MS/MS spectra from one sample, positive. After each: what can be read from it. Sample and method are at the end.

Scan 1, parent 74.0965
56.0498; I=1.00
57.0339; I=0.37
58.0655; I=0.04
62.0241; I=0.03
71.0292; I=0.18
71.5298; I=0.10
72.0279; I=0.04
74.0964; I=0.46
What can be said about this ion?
Ion formula probably C4H12N+. Some main peaks are unassigned, so the spectrum may be mixed. tR 15 s.

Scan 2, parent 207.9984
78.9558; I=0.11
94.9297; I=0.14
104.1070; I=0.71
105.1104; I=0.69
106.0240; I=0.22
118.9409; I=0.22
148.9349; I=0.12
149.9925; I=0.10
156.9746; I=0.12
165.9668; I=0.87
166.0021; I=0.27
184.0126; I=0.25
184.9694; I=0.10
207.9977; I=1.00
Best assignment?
Ion formula probably C5H8KNNaO4+. This ion alone may not settle the call. Some main peaks are unassigned, so the spectrum may be mixed. tR 17 s.

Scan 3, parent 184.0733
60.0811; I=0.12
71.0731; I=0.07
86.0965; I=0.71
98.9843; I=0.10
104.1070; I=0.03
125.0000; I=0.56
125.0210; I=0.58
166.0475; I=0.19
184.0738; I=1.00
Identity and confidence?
Ion formula C5H15NO4P+; adduct and structure open. Estimated probability 1.00. tR 16 s.
Ranked candidates for C5H14NO4P [M]+: Phosphocholine, C[N+](C)(C)CCOP(=O)([O-])O, p=0.46; none of these, p=0.54
Fragment ions: m/z 184.0738 C5H15NO4P+ (precursor); m/z 125.0000 C2H6O4P+ (loss of C3H9N); m/z 104.1070 C5H14NO+ (loss of HPO3); m/z 98.9843 H4O4P+ (loss of C5H11N); m/z 86.0965 C5H12N+ (loss of H3PO4); m/z 60.0811 C3H10N+

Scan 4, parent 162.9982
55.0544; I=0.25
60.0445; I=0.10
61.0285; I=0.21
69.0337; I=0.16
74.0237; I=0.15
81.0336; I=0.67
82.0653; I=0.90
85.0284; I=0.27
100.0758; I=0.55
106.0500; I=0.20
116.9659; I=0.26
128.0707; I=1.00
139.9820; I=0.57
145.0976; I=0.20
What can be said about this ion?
Reads as inorganic or metal-containing ion. This scan alone may not settle the call. Estimated probability 0.78. tR 14 s.

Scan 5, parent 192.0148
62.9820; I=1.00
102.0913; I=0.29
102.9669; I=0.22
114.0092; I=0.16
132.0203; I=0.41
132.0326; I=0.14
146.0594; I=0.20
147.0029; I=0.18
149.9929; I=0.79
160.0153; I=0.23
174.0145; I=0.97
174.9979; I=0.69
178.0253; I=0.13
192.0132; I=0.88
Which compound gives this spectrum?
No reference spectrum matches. Formula: undetermined. tR 18 s.

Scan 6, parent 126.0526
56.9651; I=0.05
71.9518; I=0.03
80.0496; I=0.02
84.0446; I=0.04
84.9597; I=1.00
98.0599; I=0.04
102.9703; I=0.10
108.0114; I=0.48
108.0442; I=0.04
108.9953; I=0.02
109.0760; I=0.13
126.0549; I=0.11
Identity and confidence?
Ion formula probably C6H8NO2+. Some main peaks are unassigned, so the spectrum may be mixed. tR 19 s.

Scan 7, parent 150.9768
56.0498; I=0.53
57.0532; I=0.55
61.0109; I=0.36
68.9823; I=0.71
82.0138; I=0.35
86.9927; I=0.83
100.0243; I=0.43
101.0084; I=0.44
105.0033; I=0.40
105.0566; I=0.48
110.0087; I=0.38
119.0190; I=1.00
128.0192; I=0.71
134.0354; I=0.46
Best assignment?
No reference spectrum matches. Formula: undetermined. tR 21 s.

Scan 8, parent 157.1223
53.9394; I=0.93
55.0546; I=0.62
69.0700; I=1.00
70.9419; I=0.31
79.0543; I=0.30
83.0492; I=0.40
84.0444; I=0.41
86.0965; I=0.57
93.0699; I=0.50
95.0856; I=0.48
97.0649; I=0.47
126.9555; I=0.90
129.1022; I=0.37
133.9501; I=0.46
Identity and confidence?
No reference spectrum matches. Formula: undetermined. Small ions: 129.1022 C6H13N2O+, 97.0649 C6H9O+, 95.0856 C7H11+, 86.0965 C5H12N+, 84.0444 C4H6NO+, 83.0492 C5H7O+, 69.0700 C5H9+, 55.0546 C4H7+. Often a marker: 86.0965 (leucine or isoleucine immonium), 84.0444 (glutamate or glutamine fragment); isomers are possible. tR 14 s.

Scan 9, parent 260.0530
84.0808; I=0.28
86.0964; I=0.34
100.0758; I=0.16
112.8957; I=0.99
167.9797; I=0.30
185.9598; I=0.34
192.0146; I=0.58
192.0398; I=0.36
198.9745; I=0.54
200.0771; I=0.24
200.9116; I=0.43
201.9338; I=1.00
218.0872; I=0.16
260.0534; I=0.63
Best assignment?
Ion formula probably C11H11NNaO5+. This ion alone may not settle the call. Some main peaks are unassigned, so the spectrum may be mixed. tR 18 s.

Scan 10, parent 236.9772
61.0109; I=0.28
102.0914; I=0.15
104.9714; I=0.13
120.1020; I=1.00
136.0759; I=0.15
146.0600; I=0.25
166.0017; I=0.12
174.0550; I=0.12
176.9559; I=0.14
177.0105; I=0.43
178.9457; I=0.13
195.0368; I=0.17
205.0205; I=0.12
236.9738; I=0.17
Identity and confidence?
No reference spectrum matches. Formula: undetermined. Mass differences fit C2H4O2 to 176.9559. tR 20 s.

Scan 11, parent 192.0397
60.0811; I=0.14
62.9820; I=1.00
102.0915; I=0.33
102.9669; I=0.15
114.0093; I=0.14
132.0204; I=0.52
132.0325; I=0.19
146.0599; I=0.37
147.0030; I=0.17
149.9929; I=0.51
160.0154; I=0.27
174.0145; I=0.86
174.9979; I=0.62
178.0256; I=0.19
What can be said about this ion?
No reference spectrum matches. Formula: undetermined. Mass differences fit C3H6 to 149.9929. tR 18 s.

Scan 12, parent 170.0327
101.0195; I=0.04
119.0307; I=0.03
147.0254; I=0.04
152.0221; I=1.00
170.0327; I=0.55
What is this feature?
Likely Creatine, CN(CC(=O)O)C(=N)N (C4H9N3O2, [M+K]+). Class: Carboxylic acids and derivatives. This ion alone may not settle the call. Estimated probability 0.77. tR 17 s.
Fragment ions: m/z 170.0327 C4H9KN3O2+ (precursor); m/z 152.0221 C4H7KN3O+ (loss of H2O)

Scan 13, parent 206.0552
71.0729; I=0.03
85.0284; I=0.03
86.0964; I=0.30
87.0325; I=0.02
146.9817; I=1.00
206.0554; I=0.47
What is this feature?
Likely Phosphocholine, C[N+](C)(C)CCOP(=O)([O-])O (C5H14NO4P, [M+Na]+). Class: Organic phosphoric acids and derivatives. Estimated probability 0.90. tR 15 s.
Ranked candidates for C5H14NO4P [M+Na]+: Phosphocholine, C[N+](C)(C)CCOP(=O)([O-])O, p=0.90; none of these, p=0.10
Fragment ions: m/z 206.0554 C5H14NNaO4P+ (precursor); m/z 146.9817 C2H5NaO4P+ (loss of C3H9N); m/z 86.0964 C5H12N+

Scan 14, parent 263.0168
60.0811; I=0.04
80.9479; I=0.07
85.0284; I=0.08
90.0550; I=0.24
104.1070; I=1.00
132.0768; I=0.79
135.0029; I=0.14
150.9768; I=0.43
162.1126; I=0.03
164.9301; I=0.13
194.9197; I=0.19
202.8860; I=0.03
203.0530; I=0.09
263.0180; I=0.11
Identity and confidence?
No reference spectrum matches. Formula: undetermined. Small ions: 85.0284 C4H5O2+. tR 18 s.

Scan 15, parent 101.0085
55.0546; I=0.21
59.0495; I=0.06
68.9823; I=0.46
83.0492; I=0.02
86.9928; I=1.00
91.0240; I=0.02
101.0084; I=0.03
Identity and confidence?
Likely magnesium adduct ion: MgC2H5O3+. Estimated probability 0.97. tR 19 s.

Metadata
Sample origin: Mus musculus
Instrument: Q Exactive
Material: large intestine tissue
Setting: 5 cm from anus
Method: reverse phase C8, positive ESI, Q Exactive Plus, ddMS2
Treatment: Trypanosoma cruzi infection
Health: Chagas disease
Time: 12 days post infection
Title: Mice GIMap Large-Intestine Positive
